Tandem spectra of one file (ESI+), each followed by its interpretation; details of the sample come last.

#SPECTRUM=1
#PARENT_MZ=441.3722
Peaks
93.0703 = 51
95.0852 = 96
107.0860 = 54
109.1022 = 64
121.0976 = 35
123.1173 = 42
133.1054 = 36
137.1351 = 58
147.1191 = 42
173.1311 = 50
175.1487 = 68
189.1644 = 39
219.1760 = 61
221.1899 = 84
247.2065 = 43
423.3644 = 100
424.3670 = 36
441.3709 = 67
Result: The ion is C30H49O2+. Retention time: 324 s.

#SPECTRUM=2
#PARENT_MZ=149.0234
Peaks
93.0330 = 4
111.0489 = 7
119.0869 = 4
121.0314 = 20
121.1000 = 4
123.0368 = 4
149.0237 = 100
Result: The ion is C8H5O3+. A better scan would help confirm this. Retention time: 287 s.

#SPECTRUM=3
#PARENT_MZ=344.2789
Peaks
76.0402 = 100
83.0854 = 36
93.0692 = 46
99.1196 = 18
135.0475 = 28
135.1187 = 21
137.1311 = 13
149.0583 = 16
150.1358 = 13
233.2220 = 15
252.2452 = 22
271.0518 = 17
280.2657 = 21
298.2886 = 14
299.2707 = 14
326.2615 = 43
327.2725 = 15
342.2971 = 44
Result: The ion is C19H38NO4+. Retention time: 285 s.

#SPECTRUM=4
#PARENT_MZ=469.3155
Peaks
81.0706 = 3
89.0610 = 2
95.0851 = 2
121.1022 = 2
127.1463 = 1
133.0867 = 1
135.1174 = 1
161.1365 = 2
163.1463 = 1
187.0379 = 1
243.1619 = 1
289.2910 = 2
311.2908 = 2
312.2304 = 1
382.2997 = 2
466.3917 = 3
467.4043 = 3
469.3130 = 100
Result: Small ions: 135.1174 C10H15+, 95.0851 C7H11+. Retention time: 357 s.

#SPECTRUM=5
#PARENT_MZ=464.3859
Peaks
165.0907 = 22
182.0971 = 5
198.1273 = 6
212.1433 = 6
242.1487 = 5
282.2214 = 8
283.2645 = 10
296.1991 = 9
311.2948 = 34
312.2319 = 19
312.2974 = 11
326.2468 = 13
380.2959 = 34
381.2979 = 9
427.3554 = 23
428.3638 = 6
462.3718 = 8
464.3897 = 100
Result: Neutral losses: 2 H2O to 428.3638. Retention time: 356 s.

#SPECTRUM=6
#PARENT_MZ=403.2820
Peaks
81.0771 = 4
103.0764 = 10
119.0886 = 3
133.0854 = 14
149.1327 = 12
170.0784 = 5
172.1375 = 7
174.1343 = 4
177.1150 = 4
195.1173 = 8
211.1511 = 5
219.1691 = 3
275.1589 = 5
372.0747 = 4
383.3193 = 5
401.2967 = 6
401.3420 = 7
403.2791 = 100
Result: Small ions: 174.1343 C6H16N5O+, 149.1327 C11H17+. Retention time: 356 s.

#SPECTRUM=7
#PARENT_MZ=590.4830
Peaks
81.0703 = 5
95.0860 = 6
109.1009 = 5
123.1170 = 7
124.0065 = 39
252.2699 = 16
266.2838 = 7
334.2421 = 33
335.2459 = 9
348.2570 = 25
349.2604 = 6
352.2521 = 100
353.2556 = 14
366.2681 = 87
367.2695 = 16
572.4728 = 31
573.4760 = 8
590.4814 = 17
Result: Likely formula C33H67NO5S ([M+H]+, ion C33H68NO5S+). Class: Fatty Acyls. (p = 0.97). Retention time: 358 s.
Annotated peaks: 81.0703 C6H9+; 95.0860 C7H11+; 109.1009 C8H13+; 123.1170 C9H15+; 124.0065 C2H6NO3S+; 266.2838 C18H36N+; 334.2421 C17H36NO3S+; 348.2570 C18H38NO3S+; 352.2521 C17H38NO4S+; 366.2681 C18H40NO4S+; 572.4728 C33H66NO4S+ (H2O lost); 590.4814 C33H68NO5S+ precursor
Structure candidates for C33H67NO5S [M+H]+, most likely first: 2-(hexadecanoylamino)-3-hydroxyheptadecane-1-sulfonic acid, CCCCCCCCCCCCCCCC(=O)NC(CS(=O)(=O)O)C(O)CCCCCCCCCCCCCC: 0.18; something else: 0.82

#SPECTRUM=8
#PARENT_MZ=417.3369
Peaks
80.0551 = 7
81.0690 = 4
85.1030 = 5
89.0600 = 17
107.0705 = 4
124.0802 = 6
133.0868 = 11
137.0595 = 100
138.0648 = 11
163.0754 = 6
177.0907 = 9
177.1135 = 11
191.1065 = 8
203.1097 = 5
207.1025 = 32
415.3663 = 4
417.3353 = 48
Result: Best ion formula, uncertain: C27H45O3+. (p = 0.82). Retention time: 302 s.
Annotated peaks: 81.0690 C6H9+; 107.0705 C4H11O3+; 137.0595 C8H9O2+; 163.0754 C10H11O2+; 177.0907 C11H13O2+; 191.1065 C12H15O2+; 417.3353 C27H45O3+ precursor

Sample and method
Organism: Homo sapiens
Instrument: maXis
Preparation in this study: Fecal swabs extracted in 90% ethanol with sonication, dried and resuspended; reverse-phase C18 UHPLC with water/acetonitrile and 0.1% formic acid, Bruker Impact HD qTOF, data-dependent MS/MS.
Material: feces (swab extract)
Extract: 90% ethanol
Dataset: AMG 500 09202016
Repository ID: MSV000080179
